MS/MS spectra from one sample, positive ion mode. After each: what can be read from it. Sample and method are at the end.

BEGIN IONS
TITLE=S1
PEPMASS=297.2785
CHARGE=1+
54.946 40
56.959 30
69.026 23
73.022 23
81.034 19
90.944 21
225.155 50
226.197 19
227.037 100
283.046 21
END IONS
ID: Formula: undetermined. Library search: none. Observed at 1862 s.

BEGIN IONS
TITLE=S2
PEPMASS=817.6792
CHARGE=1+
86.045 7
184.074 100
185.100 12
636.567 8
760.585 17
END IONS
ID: Ion formula probably C46H94N2O7P+. Observed at 1863 s.

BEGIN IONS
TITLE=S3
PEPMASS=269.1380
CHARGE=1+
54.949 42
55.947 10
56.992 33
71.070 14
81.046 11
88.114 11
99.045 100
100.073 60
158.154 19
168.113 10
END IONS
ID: Formula: undetermined. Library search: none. Observed at 1864 s.

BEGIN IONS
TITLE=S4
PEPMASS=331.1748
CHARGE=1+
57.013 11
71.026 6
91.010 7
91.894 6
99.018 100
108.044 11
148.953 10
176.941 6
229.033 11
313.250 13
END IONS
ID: Formula: undetermined. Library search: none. Observed at 1864 s.

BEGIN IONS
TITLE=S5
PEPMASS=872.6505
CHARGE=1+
146.857 26
184.070 98
519.775 4
548.660 4
575.348 4
599.712 5
621.696 6
689.644 52 C45H85O4+
740.265 5
813.623 100
END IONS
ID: Composition C50H92NNaO7P+; not identified further. Class: Glycerophospholipids. Another ion of the same compound would help confirm this. Observed at 1864 s.

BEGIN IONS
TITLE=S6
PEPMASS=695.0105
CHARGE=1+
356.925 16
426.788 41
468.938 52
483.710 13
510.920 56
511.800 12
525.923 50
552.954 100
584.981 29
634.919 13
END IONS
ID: Reads as inorganic or metal-containing ion. Observed at 1865 s.

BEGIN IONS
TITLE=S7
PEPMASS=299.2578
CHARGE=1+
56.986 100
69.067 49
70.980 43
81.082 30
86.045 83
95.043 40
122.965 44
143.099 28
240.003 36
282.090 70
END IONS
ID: Formula: undetermined. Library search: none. Observed at 1865 s.

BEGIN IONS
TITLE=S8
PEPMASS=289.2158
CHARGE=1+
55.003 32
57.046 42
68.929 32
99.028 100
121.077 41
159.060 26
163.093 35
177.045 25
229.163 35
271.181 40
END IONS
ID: Formula: undetermined. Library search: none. Observed at 1865 s.

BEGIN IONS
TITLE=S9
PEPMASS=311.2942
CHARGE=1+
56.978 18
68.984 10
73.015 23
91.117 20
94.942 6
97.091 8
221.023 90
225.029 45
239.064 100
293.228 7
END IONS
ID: Ion formula probably C20H39O2+. Some main peaks are unassigned, so the spectrum may be mixed. Observed at 1868 s.

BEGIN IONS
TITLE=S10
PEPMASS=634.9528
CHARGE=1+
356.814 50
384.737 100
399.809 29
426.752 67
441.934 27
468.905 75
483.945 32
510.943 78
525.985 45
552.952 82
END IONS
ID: Reads as inorganic or metal-containing ion. Observed at 1868 s.

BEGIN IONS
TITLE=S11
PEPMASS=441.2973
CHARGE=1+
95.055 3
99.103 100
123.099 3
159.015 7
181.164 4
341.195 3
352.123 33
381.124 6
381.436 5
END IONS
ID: Ion formula probably C26H42NaO4+. This scan alone may not settle the call. Observed at 1869 s.

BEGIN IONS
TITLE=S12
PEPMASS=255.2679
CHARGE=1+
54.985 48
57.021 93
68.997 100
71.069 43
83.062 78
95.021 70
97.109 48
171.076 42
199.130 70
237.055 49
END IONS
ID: Formula: undetermined. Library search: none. Observed at 1869 s.

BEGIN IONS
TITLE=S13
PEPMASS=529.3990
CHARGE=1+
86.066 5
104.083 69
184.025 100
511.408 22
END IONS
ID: Ion formula probably C32H53N2O4+. This scan alone may not settle the call. Observed at 1871 s.

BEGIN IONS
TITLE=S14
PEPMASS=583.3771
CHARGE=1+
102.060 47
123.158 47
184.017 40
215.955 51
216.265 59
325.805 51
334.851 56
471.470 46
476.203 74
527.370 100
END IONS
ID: Formula: undetermined. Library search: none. Observed at 1873 s.

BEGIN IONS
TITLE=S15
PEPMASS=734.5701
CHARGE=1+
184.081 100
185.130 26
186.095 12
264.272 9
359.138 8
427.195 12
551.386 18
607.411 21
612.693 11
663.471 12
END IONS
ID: Composition C40H81NO8P+; not identified further. Some main peaks are unassigned, so the spectrum may be mixed. Observed at 1874 s.

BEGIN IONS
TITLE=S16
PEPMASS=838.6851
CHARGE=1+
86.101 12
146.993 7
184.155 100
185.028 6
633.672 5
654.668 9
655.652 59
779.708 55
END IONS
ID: Ion formula probably C47H95N2NaO6P+. What was isolated is the M+1 isotope of that ion. Observed at 1877 s.

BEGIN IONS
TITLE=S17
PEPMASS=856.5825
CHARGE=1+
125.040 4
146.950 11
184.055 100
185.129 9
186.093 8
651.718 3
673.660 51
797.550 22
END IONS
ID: Ion formula probably C48H84NNaO8P+. Another ion of the same compound would help confirm this. Observed at 1878 s.

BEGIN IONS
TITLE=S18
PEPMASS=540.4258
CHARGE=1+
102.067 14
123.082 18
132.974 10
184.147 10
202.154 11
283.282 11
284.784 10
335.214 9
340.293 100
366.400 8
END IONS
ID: Ion formula probably C31H58NO6+. This scan alone may not settle the call. Some main peaks are unassigned, so the spectrum may be mixed. Observed at 1880 s.

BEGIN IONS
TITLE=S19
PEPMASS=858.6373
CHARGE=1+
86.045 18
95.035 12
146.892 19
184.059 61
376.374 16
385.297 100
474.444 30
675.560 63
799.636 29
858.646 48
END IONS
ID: Formula: undetermined. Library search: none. Observed at 1886 s.

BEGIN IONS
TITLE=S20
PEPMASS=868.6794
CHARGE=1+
86.054 7
184.110 100 C6H19NO3P+
185.105 24
186.028 10
687.586 4
END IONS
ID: Ion formula probably C50H95NO8P+. Another ion of the same compound would help confirm this. Observed at 1887 s.

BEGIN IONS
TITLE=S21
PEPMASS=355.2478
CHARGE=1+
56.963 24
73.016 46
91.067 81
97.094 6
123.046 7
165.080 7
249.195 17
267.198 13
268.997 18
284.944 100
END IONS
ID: Reads as siloxane background ion. This scan alone may not settle the call. Observed at 1888 s.

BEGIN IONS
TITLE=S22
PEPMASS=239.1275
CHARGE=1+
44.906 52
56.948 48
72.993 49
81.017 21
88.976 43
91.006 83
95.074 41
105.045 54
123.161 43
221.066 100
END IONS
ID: Formula: undetermined. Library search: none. Observed at 1890 s.

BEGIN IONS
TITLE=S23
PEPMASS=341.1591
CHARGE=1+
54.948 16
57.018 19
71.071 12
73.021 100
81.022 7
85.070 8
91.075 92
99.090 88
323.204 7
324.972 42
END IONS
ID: Formula: undetermined. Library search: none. Observed at 1891 s.

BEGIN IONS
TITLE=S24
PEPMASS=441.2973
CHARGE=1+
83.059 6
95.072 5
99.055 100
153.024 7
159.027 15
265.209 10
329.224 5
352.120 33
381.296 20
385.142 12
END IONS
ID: Ion formula probably C26H42NaO4+. This scan alone may not settle the call. Some main peaks are unassigned, so the spectrum may be mixed. Observed at 1892 s.

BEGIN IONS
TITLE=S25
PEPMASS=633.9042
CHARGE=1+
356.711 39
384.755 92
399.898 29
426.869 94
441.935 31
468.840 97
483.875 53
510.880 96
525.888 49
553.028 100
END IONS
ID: Reads as inorganic or metal-containing ion. Observed at 1893 s.

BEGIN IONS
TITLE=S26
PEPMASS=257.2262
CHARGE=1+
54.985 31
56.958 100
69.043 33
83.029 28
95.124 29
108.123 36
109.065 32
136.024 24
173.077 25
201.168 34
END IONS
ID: Formula: undetermined. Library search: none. Observed at 1894 s.

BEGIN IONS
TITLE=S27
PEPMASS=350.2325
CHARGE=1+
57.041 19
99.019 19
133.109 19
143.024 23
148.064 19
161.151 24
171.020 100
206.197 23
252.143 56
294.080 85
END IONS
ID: Ion formula probably C20H32NO4+. This scan alone may not settle the call. Some main peaks are unassigned, so the spectrum may be mixed. Observed at 1894 s.

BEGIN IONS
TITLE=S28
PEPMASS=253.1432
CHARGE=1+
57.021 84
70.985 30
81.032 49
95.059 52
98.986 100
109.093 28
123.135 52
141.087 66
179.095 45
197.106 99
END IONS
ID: Formula: undetermined. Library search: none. Observed at 1895 s.

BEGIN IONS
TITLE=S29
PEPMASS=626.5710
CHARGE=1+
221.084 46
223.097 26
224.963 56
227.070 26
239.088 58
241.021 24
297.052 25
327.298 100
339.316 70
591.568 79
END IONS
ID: Ion formula probably C38H76NO5+. This scan alone may not settle the call. Observed at 1896 s.

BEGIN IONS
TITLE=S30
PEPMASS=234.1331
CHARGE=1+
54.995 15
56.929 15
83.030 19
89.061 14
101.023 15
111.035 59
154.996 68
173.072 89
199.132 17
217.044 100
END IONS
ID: Formula: undetermined. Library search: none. Observed at 1896 s.

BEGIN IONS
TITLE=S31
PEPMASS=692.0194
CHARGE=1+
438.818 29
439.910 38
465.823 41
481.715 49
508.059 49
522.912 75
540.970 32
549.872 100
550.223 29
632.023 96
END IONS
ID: Reads as inorganic or metal-containing ion. Observed at 1898 s.

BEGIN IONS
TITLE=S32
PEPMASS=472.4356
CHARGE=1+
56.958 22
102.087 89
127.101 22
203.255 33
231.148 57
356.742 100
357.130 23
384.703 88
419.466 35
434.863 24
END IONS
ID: Ion formula probably C28H58NO4+. Some main peaks are unassigned, so the spectrum may be mixed. Observed at 1899 s.

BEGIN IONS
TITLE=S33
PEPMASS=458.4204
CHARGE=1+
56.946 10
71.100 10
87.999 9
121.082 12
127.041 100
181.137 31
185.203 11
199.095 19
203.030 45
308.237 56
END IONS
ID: Ion formula probably C27H56NO4+. Some main peaks are unassigned, so the spectrum may be mixed. Observed at 1901 s.

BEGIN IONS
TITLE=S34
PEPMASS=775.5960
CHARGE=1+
86.099 14
146.962 35
184.051 100
185.056 18
314.328 32
315.326 56 C20H43O2+
510.887 4
570.618 30
592.557 58
716.613 44
END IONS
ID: Ion C42H84N2O8P+, likely [M+NH4]+ of C42H80NO8P; structure open. Observed at 1902 s.

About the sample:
Source: Homo sapiens
MS platform: Orbitrap Eclipse
Run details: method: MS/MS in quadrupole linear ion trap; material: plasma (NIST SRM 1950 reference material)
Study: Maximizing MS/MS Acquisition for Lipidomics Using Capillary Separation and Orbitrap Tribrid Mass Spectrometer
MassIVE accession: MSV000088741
